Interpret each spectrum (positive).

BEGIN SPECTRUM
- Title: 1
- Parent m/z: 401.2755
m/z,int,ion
143.118,100.0,C7H15N2O+
86.096,82.1,C5H12N+
231.171,25.3,C11H23N2O3+
120.080,23.1,C8H10N+
233.116,20.3,C9H17N2O5+
171.111,17.3,C8H15N2O2+
229.153,13.4,C11H21N2O3+
280.140,12.5,
207.111,11.4,
188.071,10.4,C11H10NO2+
147.045,10.2,C9H7O2+
173.097,10.1,C12H13O+
201.088,10.1,C8H13N2O4+
267.120,9.7,
110.071,9.5,C5H8N3+
181.086,8.9,C10H13O3+
251.129,8.7,
144.120,8.1,
END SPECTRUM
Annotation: Ion formula probably C19H37N4O5+. RT = 231 s

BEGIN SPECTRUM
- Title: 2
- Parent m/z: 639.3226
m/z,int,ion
263.139,100.0,C14H19N2O3+
295.164,68.1,
313.175,59.7,C15H25N2O5+
323.160,54.3,C16H23N2O5+
331.186,47.4,
265.154,43.9,C14H21N2O3+
293.149,34.1,C15H21N2O4+
120.080,29.8,C8H10N+
279.133,29.7,C14H19N2O4+
251.138,29.1,C13H19N2O3+
218.101,26.8,C9H16NO5+
341.174,25.5,
470.229,24.2,
297.146,20.2,
359.183,20.0,
116.070,18.3,C5H10NO2+
187.145,16.7,C9H19N2O2+
264.142,15.0,
END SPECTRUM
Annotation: Ion formula probably C30H47N4O11+. RT = 233 s.
Structure candidates for C30H46N4O11 [M+H]+, most likely first: CC(C)CC(NC(=O)C(NCC(=O)C(O)C(O)C(O)CO)C(C)O)C(=O)NC(Cc1ccccc1)C(=O)N1CCCC1C(=O)O (in silico), p=14%; something else, p=86%

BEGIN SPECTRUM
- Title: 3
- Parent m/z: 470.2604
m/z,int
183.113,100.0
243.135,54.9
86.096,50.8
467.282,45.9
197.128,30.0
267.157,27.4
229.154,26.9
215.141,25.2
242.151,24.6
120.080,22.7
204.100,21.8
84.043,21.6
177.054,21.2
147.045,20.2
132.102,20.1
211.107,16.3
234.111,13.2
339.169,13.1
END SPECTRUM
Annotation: Small ions: 86.096 C5H12N+. RT = 234 s

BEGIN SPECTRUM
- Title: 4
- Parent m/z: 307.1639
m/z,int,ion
164.070,100.0,C9H10NO2+
136.076,58.3,C8H10NO+
138.091,56.9,C8H12NO+
152.072,14.7,C8H10NO2+
229.047,13.2,
165.073,12.0,
124.076,8.9,C7H10NO+
137.095,8.1,C9H13O+
139.094,7.6,
122.060,7.2,C7H8NO+
180.099,6.8,
123.081,6.5,
84.081,5.8,C5H10N+
137.080,5.7,
189.102,5.6,C11H13N2O+
182.080,5.3,C9H12NO3+
109.064,5.0,C7H9O+
120.081,4.9,C8H10N+
END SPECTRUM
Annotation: Ion formula probably C16H23N2O4+. This scan alone may not settle the call. RT = 234 s

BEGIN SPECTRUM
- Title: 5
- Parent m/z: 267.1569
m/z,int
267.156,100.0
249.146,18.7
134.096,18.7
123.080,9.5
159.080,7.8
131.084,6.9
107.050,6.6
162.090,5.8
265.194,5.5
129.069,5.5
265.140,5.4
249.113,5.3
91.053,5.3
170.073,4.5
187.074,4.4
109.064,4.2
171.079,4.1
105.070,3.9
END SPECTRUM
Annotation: Neutral losses: H2O to 249.146. RT = 235 s

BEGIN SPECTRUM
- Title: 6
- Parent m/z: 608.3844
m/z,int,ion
133.086,100.0,C6H13O3+
89.060,39.7,C4H9O2+
177.111,35.6,C8H17O4+
120.080,24.8,
591.357,22.8,C26H55O14+ loss of NH3
131.069,18.3,C6H11O3+
267.157,13.5,C15H23O4+
233.162,12.8,
231.108,11.4,
215.134,11.3,
608.385,11.1,precursor
175.096,10.9,C8H15O4+
261.160,9.8,
219.099,9.7,C13H15O3+
129.104,9.4,
86.096,9.2,
187.110,9.1,C13H15O+
311.143,9.0,
END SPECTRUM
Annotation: Ion formula probably C26H58NO14+. RT = 236 s

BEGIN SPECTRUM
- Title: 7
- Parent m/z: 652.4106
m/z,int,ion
133.085,100.0,C6H13O3+
89.059,49.2,C4H9O2+
177.112,45.6,C8H17O4+
635.382,18.9,C28H59O15+ loss of NH3
345.150,13.4,
120.080,12.1,
178.117,11.4,
636.379,10.2,C27H58NO15+ loss of CH4
267.158,10.0,C15H23O4+
329.162,9.8,
341.156,9.6,
86.095,9.2,
146.059,8.9,
175.098,8.3,
87.044,8.0,C4H7O2+
353.213,8.0,
129.101,8.0,
134.089,7.8,
END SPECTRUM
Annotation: [M+NH4]+ of C28H58O15, probably HO-PEG14-OH, OCCOCCOCCOCCOCCOCCOCCOCCOCCOCCOCCOCCOCCOCCO. Class: Organooxygen compounds. RT = 239 s.
Structure candidates for C28H58O15 [M+NH4]+, most likely first: HO-PEG14-OH, OCCOCCOCCOCCOCCOCCOCCOCCOCCOCCOCCOCCOCCOCCO, p=84%; something else, p=16%

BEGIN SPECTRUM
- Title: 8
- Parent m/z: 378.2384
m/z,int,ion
120.080,100.0,C8H10N+
86.096,26.3,C5H12N+
185.165,18.6,C10H21N2O+
180.103,18.0,C10H14NO2+
211.128,11.9,
219.147,11.7,
217.136,9.6,C13H17N2O+
236.038,8.7,
210.126,7.9,
137.060,7.7,C8H9O2+
229.155,7.3,C11H21N2O3+
157.102,7.3,C12H13+
132.101,6.9,C6H14NO2+
72.080,6.7,C4H10N+
166.088,6.6,
123.045,6.6,
136.076,6.6,C8H10NO+
149.058,6.0,
END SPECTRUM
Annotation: C20H32N3O4+; most likely C20H31N3O4 as [M+H]+. No structure assigned. RT = 241 s.
Structure candidates for C20H31N3O4 [M+H]+, most likely first: Phe-Val-Ile, CCC(C)C(NC(=O)C(NC(=O)C(N)Cc1ccccc1)C(C)C)C(=O)O, p=15%; Val-Phe-Ile, CCC(C)C(NC(=O)C(Cc1ccccc1)NC(=O)C(N)C(C)C)C(=O)O, p=7%; Phe-Leu-Val, CC(C)CC(NC(=O)C(N)Cc1ccccc1)C(=O)NC(C(=O)O)C(C)C, p=5%; something else, p=73%

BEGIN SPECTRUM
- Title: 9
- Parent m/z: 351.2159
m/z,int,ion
269.189,100.0,C19H25O+ loss of CH6O4
287.201,80.2,C19H27O2+ loss of CH2O2 + H2O
251.180,41.2,C19H23+
171.116,30.7,C13H15+
241.195,29.7,C18H25+
211.146,28.6,
137.096,27.8,C9H13O+
315.196,27.7,C20H27O3+ loss of 2 H2O
270.191,26.8,
209.130,25.5,
269.155,24.9,C18H21O2+ loss of C2H10O3
305.211,23.9,C19H29O3+ loss of CH2O2
155.084,23.0,C12H11+
147.117,21.2,C11H15+
133.101,17.8,C10H13+
93.070,17.8,C7H9+
351.217,16.7,precursor
213.162,15.9,C16H21+
END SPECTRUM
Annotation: C20H31O5+; most likely C20H30O5 as [M+H]+. No structure assigned. RT = 244 s

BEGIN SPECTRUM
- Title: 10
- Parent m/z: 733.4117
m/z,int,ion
215.139,100.0,C10H19N2O3+
243.134,64.0,
356.217,47.0,
378.202,27.7,
136.077,13.3,C8H10NO+
86.096,12.2,C5H12N+
216.144,11.4,
244.137,8.3,
229.151,8.2,
357.217,7.7,
519.276,6.7,
249.158,6.6,
338.204,6.0,
283.112,5.4,
225.122,5.4,C11H17N2O3+
310.213,5.4,
120.079,5.1,C8H10N+
492.288,5.1,
END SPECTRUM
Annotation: C36H57N6O10+; most likely C36H56N6O10 as [M+H]+. No structure assigned. Class: Polypeptides. RT = 249 s

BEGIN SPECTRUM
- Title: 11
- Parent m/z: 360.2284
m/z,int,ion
206.117,100.0,C12H16NO2+
235.144,35.2,C13H19N2O2+
218.118,18.6,C13H16NO2+
166.086,10.4,C9H12NO2+
207.122,9.6,
180.102,6.3,C10H14NO2+
187.145,6.2,C9H19N2O2+
192.102,6.2,C11H14NO2+
217.133,6.1,C13H17N2O+
296.101,5.9,
146.096,5.2,C10H12N+
205.047,5.2,
149.033,5.1,C7H5N2O2+
236.147,4.9,
175.120,3.9,
208.123,3.5,
219.121,3.4,
86.097,3.3,
END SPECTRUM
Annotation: Ion formula probably C20H30N3O3+. RT = 249 s

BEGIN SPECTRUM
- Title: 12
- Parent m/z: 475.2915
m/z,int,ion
229.155,100.0,C11H21N2O3+
120.080,55.3,C8H10N+
230.157,22.1,
219.148,19.0,C13H19N2O+
70.065,18.5,C4H8N+
180.102,12.9,C10H14NO2+
181.083,8.0,C5H13N2O5+
166.085,7.6,
307.131,7.1,C15H19N2O5+
209.078,6.7,
124.075,6.0,C7H10NO+
136.076,5.5,C8H10NO+
247.145,5.2,
123.043,5.1,
217.137,5.1,
290.111,5.1,C14H16N3O4+
123.080,5.0,
121.082,5.0,
END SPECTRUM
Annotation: Ion formula probably C25H39N4O5+. RT = 252 s.
Structure candidates for C25H38N4O5 [M+H]+, most likely first: CCC(C)C(NC(=O)C1CCCN1C(=O)C(Cc1ccccc1)NC(=O)C(N)C(C)C)C(=O)O (in silico), p=5%; CCC(C)C(NC(=O)C1CCCN1C(=O)C(NC(=O)C(N)Cc1ccccc1)C(C)C)C(=O)O (in silico), p=4%; CC(C)CC(NC(=O)C1CCCN1C(=O)C(NC(=O)C(N)Cc1ccccc1)C(C)C)C(=O)O (in silico), p=3%; something else, p=88%

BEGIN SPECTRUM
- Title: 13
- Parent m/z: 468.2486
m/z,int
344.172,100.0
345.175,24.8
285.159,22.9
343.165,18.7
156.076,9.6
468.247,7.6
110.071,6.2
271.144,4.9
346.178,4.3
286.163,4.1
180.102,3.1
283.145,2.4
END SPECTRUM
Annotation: Candidate ion formulas, none certain: C26H34N3O5+ (score 0.19, explains 97%); C24H39NO6P+ (score 0.13, explains 97%). RT = 258 s

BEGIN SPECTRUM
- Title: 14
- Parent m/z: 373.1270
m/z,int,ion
313.107,100.0,C18H17O5+ loss of C2H4O2
271.096,43.3,C16H15O4+
281.080,34.0,C17H13O4+ loss of C3H8O3
355.117,32.2,C20H19O6+ loss of H2O
314.111,17.2,
253.086,11.4,C16H13O3+
283.097,8.7,C17H15O4+ loss of C3H6O3
282.083,8.3,
285.113,7.7,C17H17O4+ loss of C3H4O3
272.102,5.9,
239.071,5.5,C15H11O3+
295.093,5.3,C18H15O4+ loss of C2H6O3
356.120,4.9,
298.083,4.3,
301.106,4.1,C17H17O5+ loss of C3H4O2
315.109,3.2,
225.090,2.7,
254.089,2.6,
END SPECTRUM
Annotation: Ion formula probably C20H21O7+. RT = 258 s

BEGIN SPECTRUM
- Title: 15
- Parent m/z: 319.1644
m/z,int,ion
148.075,100.0,C9H10NO+
258.113,64.9,C15H16NO3+ loss of C2H7NO
166.086,57.0,C9H12NO2+
194.080,44.3,C10H12NO3+
216.101,31.3,C13H14NO2+
230.118,23.7,C14H16NO2+ loss of C3H7NO2
190.084,19.7,C11H12NO2+
123.079,18.2,
134.061,18.1,C8H8NO+
176.070,16.5,C10H10NO2+
121.101,14.7,
149.081,11.1,
162.092,10.3,C10H12NO+
138.056,9.3,C7H8NO2+
145.099,9.2,C11H13+
259.111,8.9,
137.095,8.8,C9H13O+
136.073,8.7,
END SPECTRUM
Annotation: C17H23N2O4+; most likely C17H22N2O4 as [M+H]+. No structure assigned. This scan alone may not settle the call. RT = 259 s

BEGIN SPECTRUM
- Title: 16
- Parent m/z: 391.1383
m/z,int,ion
313.107,100.0,C18H17O5+ loss of C2H6O3
271.097,34.7,C16H15O4+
281.081,28.7,C17H13O4+
355.115,21.9,C20H19O6+ loss of 2 H2O
314.110,18.1,
298.084,8.8,
272.100,8.2,
253.086,7.9,C16H13O3+
285.110,7.5,C17H17O4+
283.094,6.0,C17H15O4+
282.086,5.7,
239.070,4.9,C15H11O3+
123.079,4.0,
295.097,4.0,C18H15O4+ loss of C2H8O4
301.108,3.8,
311.093,3.8,
299.089,3.4,
356.120,2.9,
END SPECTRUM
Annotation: C20H23O8+; most likely C20H22O8 as [M+H]+. No structure assigned. RT = 260 s.
Structure candidates for C20H22O8 [M+H]+, most likely first: COc1cc(CCC(=O)O)cc(-c2cc(CCC(=O)O)cc(OC)c2O)c1O, p=30%; COc1ccc(-c2c(CCC(=O)O)cc(OC)c(OC)c2OC)c(C(=O)O)c1, p=4%; something else, p=66%

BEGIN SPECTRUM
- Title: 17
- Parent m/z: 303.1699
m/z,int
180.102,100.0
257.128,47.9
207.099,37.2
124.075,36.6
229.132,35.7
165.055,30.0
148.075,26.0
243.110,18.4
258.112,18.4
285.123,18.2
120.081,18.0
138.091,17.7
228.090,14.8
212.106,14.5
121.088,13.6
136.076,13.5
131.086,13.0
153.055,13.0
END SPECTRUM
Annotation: Neutral losses: C2H7N to 258.112, C2H6O to 257.128, C3H9NO2 to 212.106. Candidate ion formulas, none certain: C17H23N2O3+ (score 0.50, explains 96%). Top candidate: [M+H]+ of C17H22N2O3. If C17H23N2O3+: main product ions: 258.112 C15H16NO3+, 257.128 C15H17N2O2+, 243.110 C14H15N2O2+, 229.132 C14H17N2O+, 212.106 C14H14NO+, 207.099 C12H15O3+, 180.102 C10H14NO2+, 165.055 C9H9O3+, 153.055 C8H9O3+, 148.075 C9H10NO+, 138.091 C8H12NO+, 136.076 C8H10NO+, 131.086 C10H11+, 124.075 C7H10NO+, 120.081 C8H10N+. RT = 260 s

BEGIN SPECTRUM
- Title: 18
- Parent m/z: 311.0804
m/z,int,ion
156.076,100.0,C6H10N3O2+
156.011,37.4,C6H6NO2S+
108.044,35.3,C6H6NO+
311.080,19.9,precursor
92.049,16.3,C6H6N+
245.103,12.8,C12H13N4O2+ loss of H2O2S
218.023,10.1,C6H8N3O4S+ loss of C6H7N
154.061,8.8,C6H8N3O2+
173.058,8.4,
157.079,6.5,
155.068,6.1,
230.079,5.4,
127.050,3.6,
141.053,3.2,
157.013,2.6,
109.047,2.2,
END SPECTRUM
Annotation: [M+H]+ of C12H14N4O4S, probably Sulfadimethoxine, COc1cc(NS(=O)(=O)c2ccc(N)cc2)nc(OC)n1. Class: Benzene and substituted derivatives. RT = 262 s.
Structure candidates for C12H14N4O4S [M+H]+, most likely first: Sulfadimethoxine, COc1cc(NS(=O)(=O)c2ccc(N)cc2)nc(OC)n1, p=79%; sulphamoprine, COc1cc(OC)nc(NS(=O)(=O)c2ccc(N)cc2)n1, p=9%; Sulfadoxine, COc1ncnc(NS(=O)(=O)c2ccc(N)cc2)c1OC, p=5%; something else, p=7%

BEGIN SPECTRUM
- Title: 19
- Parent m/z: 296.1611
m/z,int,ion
124.075,100.0,C7H10NO+
225.089,82.2,
285.160,73.5,
107.048,65.0,
129.068,64.7,C10H9+
164.070,50.3,C9H10NO2+
110.060,48.5,C6H8NO+
133.064,45.8,C9H9O+
125.083,40.2,
136.073,37.0,
123.080,33.9,
211.125,30.9,
91.053,28.6,C7H7+
120.056,26.6,C6H6N3+
212.130,26.2,
269.129,24.6,
271.145,24.3,
109.067,23.1,
END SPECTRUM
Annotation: Ion formula probably C14H22N3O4+. RT = 271 s.
Structure candidates for C14H21N3O4 [M+H]+, most likely first: CC(C)N(CC(O)COc1ccc(CC(N)=O)cc1)N=O, p=40%; something else, p=60%

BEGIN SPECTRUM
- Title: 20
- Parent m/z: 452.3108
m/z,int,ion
452.311,100.0,precursor
110.070,39.8,C5H8N3+
406.305,35.7,C23H40N3O3+ loss of CH2O2
156.076,28.6,C6H10N3O2+
328.154,14.8,
223.062,8.8,
209.078,8.6,
407.310,6.8,
417.299,6.4,
166.087,6.2,C9H12NO2+
343.167,6.1,
123.044,6.0,
99.044,5.9,C5H7O2+
163.111,5.5,C11H15O+
145.100,5.4,C11H13+
213.165,5.3,C16H21+
381.280,5.3,
121.101,5.2,
END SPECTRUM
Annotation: C24H42N3O5+; most likely C24H41N3O5 as [M+H]+. No structure assigned. This scan alone may not settle the call. RT = 280 s.
Structure candidates for C24H41N3O5 [M+H]+, most likely first: O=C(O)CCCCCCCCCCCCCCCCC(=O)NC(Cc1cnc[nH]1)C(=O)O (in silico), p=10%; O=C(CCCCCCCC1OC1CCCCCCCCO)NC(Cc1cnc[nH]1)C(=O)O (in silico), p=3%; something else, p=87%

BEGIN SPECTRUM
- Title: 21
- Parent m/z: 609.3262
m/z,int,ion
180.101,100.0,C10H14NO2+
303.170,44.6,
181.105,13.5,
304.172,8.0,
484.244,6.6,
124.075,5.6,C7H10NO+
182.080,5.0,C9H12NO3+
301.152,4.5,
287.140,4.3,
317.150,3.3,
485.243,3.3,
347.159,2.9,
609.326,2.8,
123.080,2.6,
166.085,2.6,
209.076,2.1,
302.154,2.1,
343.166,2.0,
END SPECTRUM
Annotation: C33H45N4O7+; most likely C33H44N4O7 as [M+H]+. No structure assigned. Class: Tetrapyrroles and derivatives. RT = 285 s.
Structure candidates for C33H44N4O7 [M+H]+, most likely first: CCC1=C(C)C(Cc2[nH]c(Cc3[nH]c(CC4NC(=O)C(C)=C4CCO)c(C)c3CCC(=O)O)c(CCC(=O)O)c2C)NC1=O, p=30%; CC=C1C(=O)NC(Cc2[nH]c(Cc3[nH]c(=CC4NC(=O)C(C)C4CC)c(=CO)c3CCC(=O)O)c(CCC(=O)O)c2C)C1C, p=4%; CCC1C(=O)NC(Cc2[nH]c(Cc3[nH]c(C=C4NC(=O)C(C)C4CC)c(C)c3CCC(=O)O)c(CCC(=O)O)c2C)C1=CO, p=4%; something else, p=62%

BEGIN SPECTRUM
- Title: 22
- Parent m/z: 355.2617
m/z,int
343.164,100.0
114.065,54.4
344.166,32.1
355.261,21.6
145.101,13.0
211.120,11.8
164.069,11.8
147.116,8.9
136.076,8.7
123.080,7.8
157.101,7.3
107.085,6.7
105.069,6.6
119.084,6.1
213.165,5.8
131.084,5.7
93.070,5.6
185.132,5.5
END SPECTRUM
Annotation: Ion formula probably C24H35O2+. Much of the strong signal is not assigned to this ion. RT = 290 s

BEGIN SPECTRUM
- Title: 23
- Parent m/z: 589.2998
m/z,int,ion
464.216,100.0,
465.222,80.8,C28H33O6+
466.229,41.9,C26H32N3O5+
348.207,26.7,C22H26N3O+
589.299,25.1,precursor
421.235,22.2,
406.211,20.1,
343.164,17.5,
346.191,16.0,C22H24N3O+
392.196,13.1,
299.140,10.5,
467.235,10.4,
405.203,8.2,
447.213,7.6,C28H31O5+
333.182,7.3,
349.208,6.2,
422.238,6.1,
407.215,5.4,
END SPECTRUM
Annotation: C33H41N4O6+; most likely C33H40N4O6 as [M+H]+. No structure assigned. Class: Tetrapyrroles and derivatives. RT = 293 s.
Structure candidates for C33H40N4O6 [M+H]+, most likely first: CC=C1C(=CC2=NC(=Cc3[nH]c(CC4NC(=O)C(CC)=C4C)c(C)c3CCC(=O)O)C(CCC(=O)O)=C2C)NC(=O)C1C (in silico), p=13%; something else, p=87%

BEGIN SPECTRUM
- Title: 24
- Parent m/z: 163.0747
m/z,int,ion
105.033,100.0,C7H5O+ loss of C3H6O
77.038,14.5,C6H5+ loss of C4H6O2
91.054,12.9,C7H7+ loss of C3H4O2
95.048,11.8,C6H7O+ loss of C4H4O
106.035,11.3,
121.086,5.3,
79.056,5.1,
117.070,4.5,C9H9+ loss of CH2O2
163.074,4.2,precursor
96.052,3.6,
98.972,3.5,
END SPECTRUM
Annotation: C10H11O2+; most likely C10H10O2 as [M+H]+. No structure assigned. This scan alone may not settle the call. RT = 295 s.
Structure candidates for C10H10O2 [M+H]+, most likely first: Benzoylacetone, CC(=O)CC(=O)c1ccccc1, p=32%; 1-(7-methoxycyclohepta-1,3,4,6-tetraen-1-yl)ethanone, COC1=CC=C=CC=C1C(C)=O, p=6%; Allyl benzoate, C=CCOC(=O)c1ccccc1, p=5%; something else, p=57%

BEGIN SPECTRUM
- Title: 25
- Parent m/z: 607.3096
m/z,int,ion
166.085,100.0,C9H12NO2+
148.075,28.8,C9H10NO+
291.169,25.2,
180.101,17.7,C10H14NO2+
273.159,17.4,C16H21N2O2+
167.089,11.1,
303.169,7.2,
292.173,6.3,
482.229,5.8,
287.137,4.9,
305.148,4.5,
301.154,4.2,C17H21N2O3+
357.145,3.8,
168.100,3.7,
261.109,2.9,
274.163,2.9,
149.079,2.7,
299.139,2.7,
END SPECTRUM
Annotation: C33H43N4O7+; most likely C33H42N4O7 as [M+H]+. No structure assigned. Class: Tetrapyrroles and derivatives. RT = 297 s

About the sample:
Organism: Homo sapiens
Acquired on: maXis
Material: feces (swab extract)
Extract: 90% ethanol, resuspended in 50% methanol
Method: C18 RP-UHPLC, positive ESI, Bruker maXis Impact HD
Title: feeding study
Keywords: human, fecal, swab wash test
